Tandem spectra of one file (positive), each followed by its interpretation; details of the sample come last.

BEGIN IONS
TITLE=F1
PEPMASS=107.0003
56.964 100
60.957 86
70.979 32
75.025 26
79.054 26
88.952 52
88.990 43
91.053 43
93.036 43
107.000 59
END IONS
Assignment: Neutral losses: H2O to 88.990, 2 H2O to 70.979. Observed at 1.0 min.

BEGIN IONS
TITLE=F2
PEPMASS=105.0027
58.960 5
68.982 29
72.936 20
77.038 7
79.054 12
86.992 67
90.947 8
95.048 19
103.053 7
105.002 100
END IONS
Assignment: Neutral losses: H2O to 86.992, 2 H2O to 68.982. Observed at 1.0 min.

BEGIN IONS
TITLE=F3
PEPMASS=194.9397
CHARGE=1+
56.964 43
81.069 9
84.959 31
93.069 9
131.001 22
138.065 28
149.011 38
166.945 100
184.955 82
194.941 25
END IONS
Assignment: Neutral losses: CO to 166.945. Observed at 1.0 min.

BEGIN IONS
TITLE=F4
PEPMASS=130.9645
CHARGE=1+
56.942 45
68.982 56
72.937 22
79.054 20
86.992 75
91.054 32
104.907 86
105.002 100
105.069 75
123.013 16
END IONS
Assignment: Likely inorganic or metal-containing ion. A better scan would help confirm this. (p = 0.69). Observed at 1.0 min.

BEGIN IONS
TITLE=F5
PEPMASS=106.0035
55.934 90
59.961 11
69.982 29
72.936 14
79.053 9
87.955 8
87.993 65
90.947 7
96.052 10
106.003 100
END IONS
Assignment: Neutral losses: H2O to 87.993, 2 H2O to 69.982, C2H6O to 59.961. Observed at 1.0 min.

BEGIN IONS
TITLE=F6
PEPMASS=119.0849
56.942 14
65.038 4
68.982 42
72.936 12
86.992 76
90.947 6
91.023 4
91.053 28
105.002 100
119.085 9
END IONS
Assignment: Tentative composition C9H11+. This ion alone may not settle the call. Much of the strong signal is not assigned to this ion. Observed at 1.0 min.

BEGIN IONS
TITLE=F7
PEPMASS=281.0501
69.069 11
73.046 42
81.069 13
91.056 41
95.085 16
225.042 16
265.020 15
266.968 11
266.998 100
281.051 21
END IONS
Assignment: Likely siloxane background ion. (p = 0.95). Observed at 1.0 min.

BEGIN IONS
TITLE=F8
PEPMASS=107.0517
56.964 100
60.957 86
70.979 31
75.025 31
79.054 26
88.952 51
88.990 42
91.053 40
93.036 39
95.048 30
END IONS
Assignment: Tentative composition C4H11OS+. The call may need more than this one scan. Much of the strong signal is not assigned to this ion. Observed at 1.0 min.

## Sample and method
Instrument: Orbitrap Fusion Lumos
Run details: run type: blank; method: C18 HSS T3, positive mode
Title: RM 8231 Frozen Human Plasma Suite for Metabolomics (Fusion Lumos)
